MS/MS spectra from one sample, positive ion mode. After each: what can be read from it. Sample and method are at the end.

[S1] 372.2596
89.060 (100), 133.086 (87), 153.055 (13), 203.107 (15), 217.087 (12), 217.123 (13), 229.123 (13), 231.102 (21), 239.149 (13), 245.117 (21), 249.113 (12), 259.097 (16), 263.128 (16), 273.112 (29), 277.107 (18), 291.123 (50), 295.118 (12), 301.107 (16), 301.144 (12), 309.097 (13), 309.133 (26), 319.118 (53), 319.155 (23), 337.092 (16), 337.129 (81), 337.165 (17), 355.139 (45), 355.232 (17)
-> Ion C16H38NO8+, likely [M+NH4]+ of C16H34O8; structure open. Much of the strong signal is not assigned to this ion. tR 4.1 min.

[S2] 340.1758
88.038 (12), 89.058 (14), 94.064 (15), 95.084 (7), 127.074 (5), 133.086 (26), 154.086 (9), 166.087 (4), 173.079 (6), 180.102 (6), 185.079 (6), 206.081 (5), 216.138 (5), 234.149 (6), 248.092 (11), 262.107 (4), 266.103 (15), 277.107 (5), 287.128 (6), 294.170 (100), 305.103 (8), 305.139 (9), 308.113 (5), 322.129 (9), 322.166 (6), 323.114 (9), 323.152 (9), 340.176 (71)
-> Ion C17H26NO6+, likely [M+H]+ of C17H25NO6; structure open. tR 4.1 min.
Fragment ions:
340.176 = precursor
322.166 = C17H24NO5+ (loss of H2O)
305.139 = C17H21O5+ (loss of H2O + NH3)
294.170 = C16H24NO4+ (loss of CH2O2)
287.128 = C17H19O4+ (loss of 2 H2O + NH3)
277.107 = C15H17O5+ (loss of C2H9NO)
266.103 = C13H16NO5+ (loss of C4H10O)
262.107 = C14H16NO4+ (loss of C3H10O2)
234.149 = C14H20NO2+
216.138 = C14H18NO+
206.081 = C11H12NO3+
180.102 = C10H14NO2+
166.087 = C9H12NO2+
154.086 = C8H12NO2+

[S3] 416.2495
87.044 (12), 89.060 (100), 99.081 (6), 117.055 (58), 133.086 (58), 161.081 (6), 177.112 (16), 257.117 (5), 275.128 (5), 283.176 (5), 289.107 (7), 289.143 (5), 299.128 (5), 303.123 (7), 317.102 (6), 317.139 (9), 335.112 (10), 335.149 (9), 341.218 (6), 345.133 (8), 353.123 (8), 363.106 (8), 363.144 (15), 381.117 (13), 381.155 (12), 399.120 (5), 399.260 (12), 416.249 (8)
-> [M+NH4]+ of C17H34O10; a weak lead is COC(=O)COCCOCCOCCOCCOCCOCCOCCO or something close to it. Class: Carboxylic acids and derivatives. tR 4.3 min.
Ranked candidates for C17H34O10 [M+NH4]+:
COC(=O)COCCOCCOCCOCCOCCOCCOCCO (38%)
not listed (62%)
Fragment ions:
416.249 = precursor
341.218 = C15H33O8+ (loss of C2H5NO2)
283.176 = C12H27O7+
177.112 = C8H17O4+
161.081 = C7H13O4+
117.055 = C5H9O3+
99.081 = C6H11O+
89.060 = C4H9O2+
87.044 = C4H7O2+

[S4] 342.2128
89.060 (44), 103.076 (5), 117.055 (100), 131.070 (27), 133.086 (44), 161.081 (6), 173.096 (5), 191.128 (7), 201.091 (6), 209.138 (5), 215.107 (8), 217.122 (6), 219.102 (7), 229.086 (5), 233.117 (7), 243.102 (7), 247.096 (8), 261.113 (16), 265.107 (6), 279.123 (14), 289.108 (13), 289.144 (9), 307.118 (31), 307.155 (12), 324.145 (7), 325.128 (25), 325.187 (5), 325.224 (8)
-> Ion C14H32NO8+, likely [M+NH4]+ of C14H28O8; structure open. This scan alone may not settle the call. tR 4.3 min.
Fragment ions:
325.187 = C14H29O8+ (loss of NH3)
209.138 = C9H21O5+
191.128 = C9H19O4+
173.096 = C12H13O+
161.081 = C7H13O4+
131.070 = C6H11O3+
117.055 = C5H9O3+
103.076 = C5H11O2+
89.060 = C4H9O2+

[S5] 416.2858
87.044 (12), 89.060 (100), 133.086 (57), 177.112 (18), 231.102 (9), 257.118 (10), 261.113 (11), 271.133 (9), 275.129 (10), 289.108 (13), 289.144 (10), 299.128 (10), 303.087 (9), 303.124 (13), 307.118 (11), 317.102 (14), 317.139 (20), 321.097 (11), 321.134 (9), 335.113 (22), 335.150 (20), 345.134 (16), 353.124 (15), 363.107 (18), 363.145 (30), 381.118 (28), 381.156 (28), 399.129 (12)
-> Best ion formula, uncertain: C18H42NO9+. Much of the strong signal is not assigned to this ion. tR 4.3 min.

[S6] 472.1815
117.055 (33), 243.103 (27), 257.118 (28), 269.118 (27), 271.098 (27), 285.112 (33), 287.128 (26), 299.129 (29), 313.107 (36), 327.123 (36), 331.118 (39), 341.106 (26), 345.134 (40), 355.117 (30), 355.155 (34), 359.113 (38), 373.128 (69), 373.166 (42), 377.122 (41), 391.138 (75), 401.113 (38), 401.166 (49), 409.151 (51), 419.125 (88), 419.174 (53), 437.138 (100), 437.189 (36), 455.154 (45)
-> Ion C21H30NO11+, likely [M+NH4]+ of C21H26O11; structure open. tR 4.4 min.

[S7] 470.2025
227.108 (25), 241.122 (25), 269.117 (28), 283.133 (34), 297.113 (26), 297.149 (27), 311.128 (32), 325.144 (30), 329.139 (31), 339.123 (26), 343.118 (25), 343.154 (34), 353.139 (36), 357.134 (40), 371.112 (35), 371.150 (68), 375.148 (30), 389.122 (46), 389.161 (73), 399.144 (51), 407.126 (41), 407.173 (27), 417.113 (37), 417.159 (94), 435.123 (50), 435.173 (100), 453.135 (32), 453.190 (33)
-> Ion C22H32NO10+, likely [M+NH4]+ of C22H28O10; structure open. tR 4.4 min.

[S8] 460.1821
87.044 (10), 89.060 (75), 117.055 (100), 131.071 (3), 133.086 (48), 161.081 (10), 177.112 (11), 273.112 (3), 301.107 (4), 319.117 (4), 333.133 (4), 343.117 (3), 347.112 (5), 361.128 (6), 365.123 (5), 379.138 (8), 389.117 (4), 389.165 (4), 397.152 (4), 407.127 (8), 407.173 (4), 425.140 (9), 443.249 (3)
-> Ion C20H30NO11+, likely [M+NH4]+ of C20H26O11; structure open. This scan alone may not settle the call. tR 4.4 min.
Fragment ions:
379.138 = C19H23O8+ (loss of CH7NO3)
365.123 = C18H21O8+ (loss of C2H9NO3)
361.128 = C19H21O7+ (loss of CH9NO4)
347.112 = C18H19O7+
333.133 = C18H21O6+
301.107 = C17H17O5+
177.112 = C8H17O4+
161.081 = C7H13O4+
117.055 = C5H9O3+
89.060 = C4H9O2+
87.044 = C4H7O2+

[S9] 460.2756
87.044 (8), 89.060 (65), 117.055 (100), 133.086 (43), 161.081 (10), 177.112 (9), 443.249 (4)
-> Likely COC(=O)COCCOCCOCCOCCOCCOCCOCCOCCO (C19H38O11, [M+NH4]+). Class: Carboxylic acids and derivatives. tR 4.4 min.
Ranked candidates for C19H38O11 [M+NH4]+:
COC(=O)COCCOCCOCCOCCOCCOCCOCCOCCO (73%)
O=C(O)CCOCCOCCOCCOCCOCCOCCOCCOCCO (5%)
not listed (22%)
Fragment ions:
177.112 = C8H17O4+
161.081 = C7H13O4+
117.055 = C5H9O3+
89.060 = C4H9O2+
87.044 = C4H7O2+

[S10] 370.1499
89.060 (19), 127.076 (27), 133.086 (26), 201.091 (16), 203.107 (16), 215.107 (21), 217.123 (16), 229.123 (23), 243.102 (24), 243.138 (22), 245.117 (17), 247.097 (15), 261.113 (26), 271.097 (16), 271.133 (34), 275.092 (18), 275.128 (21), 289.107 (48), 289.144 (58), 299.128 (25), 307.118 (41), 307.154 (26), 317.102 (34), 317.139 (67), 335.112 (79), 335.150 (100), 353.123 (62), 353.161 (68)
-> Ion C17H24NO8+, likely [M+NH4]+ of C17H20O8; structure open. tR 4.5 min.
Fragment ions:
353.123 = C17H21O8+ (loss of NH3)
335.112 = C17H19O7+ (loss of H2O + NH3)
317.102 = C17H17O6+ (loss of 2 H2O + NH3)
307.118 = C16H19O6+ (loss of CH5NO2)
289.107 = C16H17O5+ (loss of CH7NO3)
275.128 = C16H19O4+ (loss of CH5NO4)
275.092 = C15H15O5+ (loss of C2H9NO3)
271.097 = C16H15O4+ (loss of CH9NO4)
261.113 = C15H17O4+
247.097 = C14H15O4+
245.117 = C15H17O3+
243.138 = C16H19O2+
243.102 = C15H15O3+
229.123 = C15H17O2+
217.123 = C14H17O2+
215.107 = C14H15O2+
203.107 = C13H15O2+
201.091 = C13H13O2+
127.076 = C7H11O2+
89.060 = C4H9O2+

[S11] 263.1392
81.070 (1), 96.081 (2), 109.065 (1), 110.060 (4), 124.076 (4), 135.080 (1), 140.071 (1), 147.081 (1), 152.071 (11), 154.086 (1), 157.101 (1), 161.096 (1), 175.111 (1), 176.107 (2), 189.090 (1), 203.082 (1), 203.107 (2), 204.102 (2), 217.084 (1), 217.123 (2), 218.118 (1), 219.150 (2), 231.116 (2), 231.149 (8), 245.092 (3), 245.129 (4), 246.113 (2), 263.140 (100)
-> Best ion formula, uncertain: C14H19N2O3+. This scan alone may not settle the call. tR 4.5 min.
Fragment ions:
263.140 = precursor
246.113 = C14H16NO3+ (loss of NH3)
245.129 = C14H17N2O2+ (loss of H2O)
219.150 = C13H19N2O+ (loss of CO2)
218.118 = C13H16NO2+ (loss of CH3NO)
204.102 = C12H14NO2+ (loss of C2H5NO)
203.107 = C13H15O2+ (loss of CH4N2O)
203.082 = C11H11N2O2+ (loss of C3H8O)
189.090 = C12H13O2+ (loss of C2H6N2O)
176.107 = C11H14NO+ (loss of C3H5NO2)
175.111 = C12H15O+ (loss of C2H4N2O2)
161.096 = C11H13O+
157.101 = C12H13+
154.086 = C8H12NO2+
152.071 = C8H10NO2+
147.081 = C10H11O+
140.071 = C7H10NO2+
135.080 = C9H11O+
124.076 = C7H10NO+
110.060 = C6H8NO+
109.065 = C7H9O+
96.081 = C6H10N+
81.070 = C6H9+

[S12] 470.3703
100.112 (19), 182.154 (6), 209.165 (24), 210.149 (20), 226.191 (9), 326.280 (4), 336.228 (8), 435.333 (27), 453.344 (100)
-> [M+NH4]+ of C24H44N4O4; best candidate, uncertain: O=C1CCCCC(=O)NCCCCCCNC(=O)CCCCC(=O)NCCCCCCN1. tR 4.5 min.
Ranked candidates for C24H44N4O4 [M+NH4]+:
O=C1CCCCC(=O)NCCCCCCNC(=O)CCCCC(=O)NCCCCCCN1 (68%)
not listed (32%)
Fragment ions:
453.344 = C24H45N4O4+ (loss of NH3)
435.333 = C24H43N4O3+ (loss of H2O + NH3)
226.191 = C12H24N3O+
210.149 = C12H20NO2+
209.165 = C12H21N2O+
182.154 = C11H20NO+
100.112 = C6H14N+

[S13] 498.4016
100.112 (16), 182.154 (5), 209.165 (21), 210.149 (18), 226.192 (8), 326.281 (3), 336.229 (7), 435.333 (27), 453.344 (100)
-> Neutral losses: C2H7N to 453.344. Small ions: 100.112 C6H14N+. tR 4.5 min.

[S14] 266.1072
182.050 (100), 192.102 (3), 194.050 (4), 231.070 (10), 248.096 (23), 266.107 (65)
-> Likely CSc1nc(NCC=C(C)CO)c2[nH]cnc2n1 (C11H15N5OS, [M+H]+). Class: Imidazopyrimidines. tR 4.5 min.
Ranked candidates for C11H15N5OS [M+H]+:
CSc1nc(NCC=C(C)CO)c2[nH]cnc2n1 (80%)
not listed (20%)
Fragment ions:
266.107 = precursor
248.096 = C11H14N5S+ (loss of H2O)
231.070 = C11H11N4S+ (loss of H2O + NH3)
182.050 = C6H8N5S+ (loss of C5H8O)

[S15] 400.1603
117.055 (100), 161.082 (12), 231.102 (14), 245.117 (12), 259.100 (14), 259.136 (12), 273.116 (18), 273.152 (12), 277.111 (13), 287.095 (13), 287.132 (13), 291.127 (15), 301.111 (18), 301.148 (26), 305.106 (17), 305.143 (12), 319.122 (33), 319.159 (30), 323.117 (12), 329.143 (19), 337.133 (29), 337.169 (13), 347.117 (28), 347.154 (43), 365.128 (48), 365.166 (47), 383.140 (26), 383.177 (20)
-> The ion is C18H26NO9+. This scan alone may not settle the call. tR 4.5 min.

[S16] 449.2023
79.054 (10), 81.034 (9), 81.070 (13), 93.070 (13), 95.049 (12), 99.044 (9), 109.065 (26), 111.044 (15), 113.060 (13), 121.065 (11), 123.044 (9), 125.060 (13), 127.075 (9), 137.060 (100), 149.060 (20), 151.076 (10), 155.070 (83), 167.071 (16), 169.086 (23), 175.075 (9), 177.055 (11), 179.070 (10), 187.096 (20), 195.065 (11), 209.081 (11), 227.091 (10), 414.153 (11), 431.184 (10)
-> Ion C20H33O11+, likely [M+H]+ of C20H32O11; structure open. tR 4.6 min.
Fragment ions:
227.091 = C11H15O5+
209.081 = C11H13O4+
195.065 = C10H11O4+
187.096 = C9H15O4+
179.070 = C10H11O3+
177.055 = C10H9O3+
175.075 = C11H11O2+
169.086 = C9H13O3+
167.071 = C9H11O3+
155.070 = C8H11O3+
151.076 = C9H11O2+
149.060 = C9H9O2+
137.060 = C8H9O2+
127.075 = C7H11O2+
125.060 = C7H9O2+
123.044 = C7H7O2+
121.065 = C8H9O+
113.060 = C6H9O2+
111.044 = C6H7O2+
109.065 = C7H9O+
99.044 = C5H7O2+
95.049 = C6H7O+
93.070 = C7H9+
81.070 = C6H9+
81.034 = C5H5O+
79.054 = C6H7+

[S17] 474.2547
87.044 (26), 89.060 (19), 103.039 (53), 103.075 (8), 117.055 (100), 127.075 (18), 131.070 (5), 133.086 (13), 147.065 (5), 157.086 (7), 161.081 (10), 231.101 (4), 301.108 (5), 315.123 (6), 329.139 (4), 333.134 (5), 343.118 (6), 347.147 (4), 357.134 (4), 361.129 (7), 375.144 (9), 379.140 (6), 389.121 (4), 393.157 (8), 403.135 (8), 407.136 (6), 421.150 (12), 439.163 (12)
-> [M+NH4]+ of C19H36O12; a weak lead is COC(=O)COCCOCCOCCOCCOCCOCCOCCOCC(=O)O or something close to it. Class: Carboxylic acids and derivatives. tR 4.6 min.
Ranked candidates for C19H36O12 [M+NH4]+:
COC(=O)COCCOCCOCCOCCOCCOCCOCCOCC(=O)O (21%)
not listed (79%)
Fragment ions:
231.101 = C14H15O3+
161.081 = C7H13O4+
157.086 = C8H13O3+
147.065 = C6H11O4+
131.070 = C6H11O3+
127.075 = C7H11O2+
117.055 = C5H9O3+
103.075 = C5H11O2+
103.039 = C4H7O3+
89.060 = C4H9O2+
87.044 = C4H7O2+

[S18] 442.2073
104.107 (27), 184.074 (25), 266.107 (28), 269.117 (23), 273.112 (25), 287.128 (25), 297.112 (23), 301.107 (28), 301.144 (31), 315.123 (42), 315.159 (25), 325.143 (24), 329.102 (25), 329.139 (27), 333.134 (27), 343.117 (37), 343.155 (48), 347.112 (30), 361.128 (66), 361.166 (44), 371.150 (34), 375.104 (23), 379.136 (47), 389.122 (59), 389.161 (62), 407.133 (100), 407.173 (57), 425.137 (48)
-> The ion is C21H32NO9+. tR 4.6 min.
Fragment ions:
389.161 = C21H25O7+ (loss of 2 H2O + NH3)
371.150 = C21H23O6+ (loss of H9NO3)
361.166 = C20H25O6+ (loss of CH7NO3)
361.128 = C19H21O7+ (loss of C2H11NO2)
347.112 = C18H19O7+ (loss of C3H13NO2)
343.155 = C20H23O5+ (loss of CH9NO4)
343.117 = C19H19O6+ (loss of C2H13NO3)
333.134 = C18H21O6+
329.139 = C19H21O5+
329.102 = C18H17O6+
325.143 = C20H21O4+
315.159 = C19H23O4+
315.123 = C18H19O5+
301.144 = C18H21O4+
297.112 = C18H17O4+
184.074 = C9H12O4+•

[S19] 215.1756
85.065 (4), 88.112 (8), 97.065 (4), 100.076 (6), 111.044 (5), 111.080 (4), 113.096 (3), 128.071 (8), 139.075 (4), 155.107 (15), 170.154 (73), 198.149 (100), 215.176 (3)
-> [M+H]+ of C11H22N2O2; best candidate, uncertain: N'-pentylhexanediamide, CCCCCNC(=O)CCCCC(N)=O. Class: Fatty Acyls. tR 4.7 min.
Ranked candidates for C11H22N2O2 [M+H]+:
N'-pentylhexanediamide, CCCCCNC(=O)CCCCC(N)=O (53%)
N'-(3-methylbutyl)hexanediamide, CC(C)CCNC(=O)CCCCC(N)=O (9%)
not listed (38%)
Fragment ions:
215.176 = precursor
198.149 = C11H20NO2+ (loss of NH3)
170.154 = C10H20NO+ (loss of CH3NO)
155.107 = C9H15O2+ (loss of C2H8N2)
128.071 = C6H10NO2+ (loss of C5H13N)
111.080 = C7H11O+
111.044 = C6H7O2+
100.076 = C5H10NO+
88.112 = C5H14N+
85.065 = C5H9O+

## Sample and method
Source given for the study: Ocean Environmental Samples
Instrument: Q Exactive
Study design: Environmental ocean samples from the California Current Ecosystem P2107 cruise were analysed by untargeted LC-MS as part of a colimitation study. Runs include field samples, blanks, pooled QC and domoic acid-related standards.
Sample: method: Q Exactive
Study: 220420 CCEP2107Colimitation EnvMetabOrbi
